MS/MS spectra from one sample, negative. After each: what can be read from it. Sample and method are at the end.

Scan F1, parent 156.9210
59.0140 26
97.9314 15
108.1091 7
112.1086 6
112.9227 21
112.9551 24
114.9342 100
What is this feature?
Likely inorganic or metal-containing ion. Estimated probability 0.80. The spectrum may be mixed. It comes off at 0.1 min. CE 40.

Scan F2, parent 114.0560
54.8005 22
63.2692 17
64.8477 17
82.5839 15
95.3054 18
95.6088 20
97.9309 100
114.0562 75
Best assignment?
Tentative composition C5H8NO2-. This scan alone may not settle the call. Much of the strong signal is not assigned to this ion. It comes off at 0.0 min. CE 40.

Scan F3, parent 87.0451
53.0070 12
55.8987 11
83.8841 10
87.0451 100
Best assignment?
Tentative composition C4H7O2-. It comes off at 0.3 min. CE 30.

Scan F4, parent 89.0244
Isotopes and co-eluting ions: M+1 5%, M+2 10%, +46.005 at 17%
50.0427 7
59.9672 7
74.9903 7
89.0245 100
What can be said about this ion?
Tentative composition C3H5O3-. It comes off at 0.1 min. CE 30.

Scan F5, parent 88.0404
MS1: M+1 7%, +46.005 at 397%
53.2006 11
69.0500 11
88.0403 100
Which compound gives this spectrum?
Tentative composition C3H6NO2-. This scan alone may not settle the call. It comes off at 0.2 min. CE 40.

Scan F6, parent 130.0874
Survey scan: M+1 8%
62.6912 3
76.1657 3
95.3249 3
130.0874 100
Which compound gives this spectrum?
Composition C6H12NO2-; not identified further. This scan alone may not settle the call. It comes off at 0.0 min. CE 20.

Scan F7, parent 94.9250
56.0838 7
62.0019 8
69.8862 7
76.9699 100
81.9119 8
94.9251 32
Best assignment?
Likely inorganic or metal-containing ion. Estimated probability 0.65. The spectrum may be mixed. It comes off at 0.1 min. CE 40.

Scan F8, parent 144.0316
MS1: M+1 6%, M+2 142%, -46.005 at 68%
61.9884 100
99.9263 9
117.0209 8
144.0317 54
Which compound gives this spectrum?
Tentative composition C6H2N5-. Much of the strong signal is not assigned to this ion. It comes off at 0.3 min. CE 40.

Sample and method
Instrument: Thermo Orbitrap Exploris 120
Sample: run type: pooled QC; material: Colon; chromatography: HILIC; Atlantis Premier BEH Z-HILIC Column (2.1 × 100 mm, 1.7 μm)
Title: Metabolic Flux Analysis of Glycolysis and the Pentose Phosphate Pathway Using U-¹³C-Glucose Stable Isotope Tracing in WT type and TIGAR-knockout HIEC-6 cells
